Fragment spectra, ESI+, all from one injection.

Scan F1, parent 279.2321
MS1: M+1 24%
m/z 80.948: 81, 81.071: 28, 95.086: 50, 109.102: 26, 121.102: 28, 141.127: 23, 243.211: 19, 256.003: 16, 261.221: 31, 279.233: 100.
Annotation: Composition C18H31O2+; not identified further. This scan alone may not settle the call. tR 133 s. Collision energy 25.

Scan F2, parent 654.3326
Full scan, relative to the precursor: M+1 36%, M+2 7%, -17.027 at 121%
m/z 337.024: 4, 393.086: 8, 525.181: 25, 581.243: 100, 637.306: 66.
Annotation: Ion formula probably C33H54NO8P2+. tR 127 s. Collision energy 25.

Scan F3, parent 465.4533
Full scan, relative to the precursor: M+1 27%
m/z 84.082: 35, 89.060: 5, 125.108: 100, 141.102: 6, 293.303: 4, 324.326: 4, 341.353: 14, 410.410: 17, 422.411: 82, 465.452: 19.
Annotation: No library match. No formula scored well. By mass alone: 125.108 C7H13N2+, 84.082 C5H10N+. Commonly read as 84.082 (lysine or pipecolate immonium), though other structures fit. tR 127 s. Collision energy 25.

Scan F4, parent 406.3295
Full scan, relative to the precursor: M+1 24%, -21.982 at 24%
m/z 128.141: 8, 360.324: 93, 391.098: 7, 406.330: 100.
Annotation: Composition C23H45NNaO3+; not identified further. tR 139 s. Collision energy 25.

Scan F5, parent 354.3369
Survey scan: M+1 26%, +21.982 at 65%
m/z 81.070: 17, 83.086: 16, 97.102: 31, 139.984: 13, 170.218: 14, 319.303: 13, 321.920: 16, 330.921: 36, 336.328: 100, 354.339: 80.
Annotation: Composition C22H44NO2+; not identified further. This scan alone may not settle the call. (p = 0.97). tR 140 s. Collision energy 25.
Assigned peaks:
354.339 C22H44NO2+ precursor
336.328 C22H42NO+ (loss of H2O)
97.102 C7H13+
83.086 C6H11+
81.070 C6H9+

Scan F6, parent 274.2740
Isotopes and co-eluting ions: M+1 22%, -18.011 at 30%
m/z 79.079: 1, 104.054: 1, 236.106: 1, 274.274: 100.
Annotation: Ion formula probably C16H36NO2+. tR 140 s. Collision energy 25.

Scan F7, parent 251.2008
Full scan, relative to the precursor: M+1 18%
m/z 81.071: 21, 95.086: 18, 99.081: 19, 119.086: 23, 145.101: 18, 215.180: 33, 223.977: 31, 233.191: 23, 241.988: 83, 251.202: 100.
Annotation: Composition C16H27O2+; not identified further. (p = 0.91). tR 130 s. Collision energy 25.
Assigned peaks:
251.202 C16H27O2+ precursor
233.191 C16H25O+ (loss of H2O)
215.180 C16H23+ (loss of 2 H2O)
119.086 C9H11+
99.081 C6H11O+
95.086 C7H11+
81.071 C6H9+

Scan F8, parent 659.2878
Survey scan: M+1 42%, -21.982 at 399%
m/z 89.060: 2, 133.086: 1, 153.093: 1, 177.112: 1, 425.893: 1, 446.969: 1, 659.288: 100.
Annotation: Ion formula probably C33H50NaO8P2+. This ion alone may not settle the call. tR 127 s. Collision energy 25.

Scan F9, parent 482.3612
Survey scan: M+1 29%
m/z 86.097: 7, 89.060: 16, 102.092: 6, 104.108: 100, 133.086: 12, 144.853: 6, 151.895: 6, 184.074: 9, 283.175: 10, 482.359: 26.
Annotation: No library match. Ranked ion formulas (unconfirmed): C24H53NO6P+ (score 0.69, explains 49%). Top candidate: [M+H]+ of C24H52NO6P. Assuming C24H53NO6P+: main product ions: 184.074 C5H15NO4P+, 104.108 C5H14NO+, 102.092 C5H12NO+, 86.097 C5H12N+. tR 139 s. Collision energy 25.

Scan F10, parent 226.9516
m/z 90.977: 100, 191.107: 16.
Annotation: Reads as salt cluster ion (C3HO4F3Na3+). (p = 0.97) The spectrum may be mixed. tR 136 s. Collision energy 25.

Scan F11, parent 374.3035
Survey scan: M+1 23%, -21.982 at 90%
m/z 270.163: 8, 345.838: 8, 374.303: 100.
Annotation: Composition C22H41NNaO2+; not identified further. This ion alone may not settle the call. tR 131 s. Collision energy 25.

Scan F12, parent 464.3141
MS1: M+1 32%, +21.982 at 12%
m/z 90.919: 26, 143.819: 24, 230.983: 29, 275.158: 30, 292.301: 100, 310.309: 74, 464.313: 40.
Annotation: Composition C23H47NO6P+; not identified further. This scan alone may not settle the call. tR 140 s. Collision energy 25.

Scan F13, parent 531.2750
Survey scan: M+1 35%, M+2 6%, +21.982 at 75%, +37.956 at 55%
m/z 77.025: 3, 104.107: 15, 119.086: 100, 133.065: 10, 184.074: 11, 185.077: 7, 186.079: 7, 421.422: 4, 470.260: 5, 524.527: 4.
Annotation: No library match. No formula scored well. By mass alone: 119.086 C9H11+, 104.107 C5H14NO+. tR 129 s. Collision energy 25.

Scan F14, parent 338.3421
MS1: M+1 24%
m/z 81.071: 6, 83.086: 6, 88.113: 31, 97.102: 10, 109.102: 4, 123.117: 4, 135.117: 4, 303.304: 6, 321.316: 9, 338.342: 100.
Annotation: Probably FA 22:1 amide, C22H43NO, as [M+H]+. (p = 0.82). tR 130 s. Collision energy 25.
Assigned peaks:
338.342 C22H44NO+ precursor
321.316 C22H41O+ (loss of NH3)
135.117 C10H15+
123.117 C9H15+
109.102 C8H13+
97.102 C7H13+
88.113 C5H14N+
83.086 C6H11+
81.071 C6H9+

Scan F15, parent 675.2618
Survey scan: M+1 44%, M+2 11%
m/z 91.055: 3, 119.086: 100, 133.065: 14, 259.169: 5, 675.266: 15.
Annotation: [M+K]+ of C33H50O8P2; best candidate, uncertain: CC(C)(C)c1ccc(OP2(=O)OCC3(CO2)COP(=O)(Oc2ccc(C(C)(C)C)cc2C(C)(C)C)OC3)c(C(C)(C)C)c1. This ion alone may not settle the call. (p = 0.58). tR 127 s. Collision energy 25.
Assigned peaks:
675.266 C33H50KO8P2+ precursor
133.065 C9H9O+
119.086 C9H11+

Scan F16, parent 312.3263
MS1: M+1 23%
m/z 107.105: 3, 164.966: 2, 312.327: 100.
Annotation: Ion formula probably C20H42NO+. This scan alone may not settle the call. tR 130 s. Collision energy 25.

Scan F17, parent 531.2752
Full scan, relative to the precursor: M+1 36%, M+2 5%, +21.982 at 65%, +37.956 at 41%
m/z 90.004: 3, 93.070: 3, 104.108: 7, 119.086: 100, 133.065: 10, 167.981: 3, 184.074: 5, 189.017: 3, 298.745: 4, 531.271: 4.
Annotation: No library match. No formula scored well. By mass alone: 133.065 C9H9O+, 119.086 C9H11+, 104.108 C5H14NO+. tR 137 s. Collision energy 25.

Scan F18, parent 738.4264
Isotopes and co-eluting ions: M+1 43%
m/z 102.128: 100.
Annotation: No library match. Ranked ion formulas (unconfirmed): C35H64NO15+ (score 0.20, explains 58%). By mass alone: 102.128 C6H16N+. tR 127 s. Collision energy 25.

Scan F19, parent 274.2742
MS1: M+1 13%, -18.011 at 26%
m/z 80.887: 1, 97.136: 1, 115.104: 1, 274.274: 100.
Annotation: Ion formula probably C16H36NO2+. tR 132 s. Collision energy 25.

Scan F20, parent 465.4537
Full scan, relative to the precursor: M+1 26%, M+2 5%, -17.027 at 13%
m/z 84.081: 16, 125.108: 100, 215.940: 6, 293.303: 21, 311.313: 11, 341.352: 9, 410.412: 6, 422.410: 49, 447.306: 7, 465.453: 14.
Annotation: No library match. No formula scored well. By mass alone: 125.108 C7H13N2+, 84.081 C5H10N+. Commonly read as 84.081 (lysine or pipecolate immonium), though other structures fit. tR 135 s. Collision energy 25.

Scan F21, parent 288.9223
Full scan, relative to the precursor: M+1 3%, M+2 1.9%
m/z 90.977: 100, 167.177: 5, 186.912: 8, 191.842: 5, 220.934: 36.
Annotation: Likely inorganic or metal-containing ion. (p = 0.65). tR 134 s. Collision energy 25.

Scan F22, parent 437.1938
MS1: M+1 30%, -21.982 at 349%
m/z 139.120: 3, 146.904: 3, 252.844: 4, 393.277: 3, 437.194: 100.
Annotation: Composition C24H30NaO6+; not identified further. This ion alone may not settle the call. tR 140 s. Collision energy 25.

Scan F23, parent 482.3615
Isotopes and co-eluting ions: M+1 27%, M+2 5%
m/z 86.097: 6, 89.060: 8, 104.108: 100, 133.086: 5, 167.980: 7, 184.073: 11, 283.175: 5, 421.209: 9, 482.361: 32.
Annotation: A weak lead: LPC O-16:0, C24H52NO6P, [M+H]+. (p = 0.67). tR 132 s. Collision energy 25.
Assigned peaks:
482.361 C24H53NO6P+ precursor
184.073 C5H15NO4P+
104.108 C5H14NO+
86.097 C5H12N+

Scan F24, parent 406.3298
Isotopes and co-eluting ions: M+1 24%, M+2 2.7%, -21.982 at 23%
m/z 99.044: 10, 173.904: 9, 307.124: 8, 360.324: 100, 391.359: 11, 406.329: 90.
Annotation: Ion formula probably C23H45NNaO3+. (p = 0.52). tR 130 s. Collision energy 25.
Assigned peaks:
406.329 C23H45NNaO3+ precursor
360.324 C22H43NNaO+ (loss of CH2O2)
99.044 C5H7O2+
Structure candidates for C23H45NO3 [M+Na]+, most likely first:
Serinolamide A, CCCCCCCCCCCCCC=CCCC(=O)N(C)C(CO)COC (0.26)
not listed (0.74)

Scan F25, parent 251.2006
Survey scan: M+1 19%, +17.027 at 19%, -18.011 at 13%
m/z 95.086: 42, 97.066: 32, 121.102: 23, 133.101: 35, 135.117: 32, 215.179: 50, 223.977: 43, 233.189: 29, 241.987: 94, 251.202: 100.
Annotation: Composition C16H27O2+; not identified further. (p = 0.91). tR 139 s. Collision energy 25.
Assigned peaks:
251.202 C16H27O2+ precursor
135.117 C10H15+
133.101 C10H13+
121.102 C9H13+
97.066 C6H9O+
95.086 C7H11+

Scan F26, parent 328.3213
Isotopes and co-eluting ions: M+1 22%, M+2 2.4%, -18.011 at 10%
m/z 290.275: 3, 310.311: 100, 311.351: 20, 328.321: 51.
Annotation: Composition C20H42NO2+; not identified further. tR 130 s. Collision energy 25.

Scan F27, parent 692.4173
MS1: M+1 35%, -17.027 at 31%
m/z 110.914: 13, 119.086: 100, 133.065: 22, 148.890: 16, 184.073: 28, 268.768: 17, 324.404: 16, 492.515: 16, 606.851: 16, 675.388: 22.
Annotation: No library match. No formula scored well. By mass alone: 133.065 C9H9O+, 119.086 C9H11+. tR 131 s. Collision energy 25.

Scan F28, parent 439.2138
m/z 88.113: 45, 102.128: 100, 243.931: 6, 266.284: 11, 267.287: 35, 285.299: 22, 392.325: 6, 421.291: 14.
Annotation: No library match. No formula scored well. By mass alone: 102.128 C6H16N+, 88.113 C5H14N+. The spectrum may be mixed. tR 132 s. Collision energy 25.

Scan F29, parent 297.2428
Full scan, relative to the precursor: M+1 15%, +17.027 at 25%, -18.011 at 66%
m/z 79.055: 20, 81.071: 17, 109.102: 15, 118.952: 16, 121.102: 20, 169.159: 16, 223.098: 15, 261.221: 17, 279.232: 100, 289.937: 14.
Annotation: Composition C18H33O3+; not identified further. tR 132 s. Collision energy 25.

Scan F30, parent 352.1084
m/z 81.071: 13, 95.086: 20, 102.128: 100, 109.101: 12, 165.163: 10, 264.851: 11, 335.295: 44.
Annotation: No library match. No formula scored well. By mass alone: 109.101 C8H13+, 102.128 C6H16N+, 95.086 C7H11+, 81.071 C6H9+. The spectrum may be mixed. tR 126 s. Collision energy 25.

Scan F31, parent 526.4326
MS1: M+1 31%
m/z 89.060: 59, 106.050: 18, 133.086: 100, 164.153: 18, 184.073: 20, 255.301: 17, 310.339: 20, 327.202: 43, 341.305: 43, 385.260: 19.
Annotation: C27H60NO8+; most likely C27H56O8 as [M+NH4]+. No structure assigned. (p = 0.74). tR 135 s. Collision energy 25.
Assigned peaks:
184.073 C9H12O4+•
Structure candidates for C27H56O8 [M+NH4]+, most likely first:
CCCCCCCCCCCCCOCCOCCOCCOCCOCCOCCOCCO (0.22)
CCCCCCCCCCCC(C)OCCOCCOCCOCCOCCOCCOCCO (in silico) (0.06)
CC(C)CCCCCCCCCCOCCOCCOCCOCCOCCOCCOCCO (0.04)
not listed (0.68)

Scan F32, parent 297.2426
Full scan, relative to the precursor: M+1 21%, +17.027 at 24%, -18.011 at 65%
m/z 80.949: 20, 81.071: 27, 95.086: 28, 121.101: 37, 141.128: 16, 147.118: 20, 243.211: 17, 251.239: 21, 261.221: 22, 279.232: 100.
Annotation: Composition C18H33O3+; not identified further. (p = 1.00). tR 140 s. Collision energy 25.
Assigned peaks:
251.239 C17H31O+ (loss of CH2O2)
243.211 C18H27+ (loss of 3 H2O)
147.118 C11H15+
141.128 C9H17O+
121.101 C9H13+
95.086 C7H11+
81.071 C6H9+

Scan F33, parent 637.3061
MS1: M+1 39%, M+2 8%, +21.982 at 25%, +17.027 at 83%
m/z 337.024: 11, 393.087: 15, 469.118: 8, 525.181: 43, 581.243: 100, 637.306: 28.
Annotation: Ion formula probably C33H51O8P2+. This ion alone may not settle the call. tR 127 s. Collision energy 25.

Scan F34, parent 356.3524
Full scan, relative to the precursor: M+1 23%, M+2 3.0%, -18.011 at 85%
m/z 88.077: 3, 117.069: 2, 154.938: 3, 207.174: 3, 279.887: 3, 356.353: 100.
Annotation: Ion formula probably C22H46NO2+. tR 128 s. Collision energy 25.

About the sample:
Species: Homo sapiens
Instrument: Thermo Q Exactive Orbitrap
Medium: DMEM with 10% fetal bovine serum
Material: renal cancer cells
Extract: methanol-chloroform lipid extraction
Strain: RCC4
Method: positive ion mode
Genotype: STBD1 knockdown (shSTBD1)
Title: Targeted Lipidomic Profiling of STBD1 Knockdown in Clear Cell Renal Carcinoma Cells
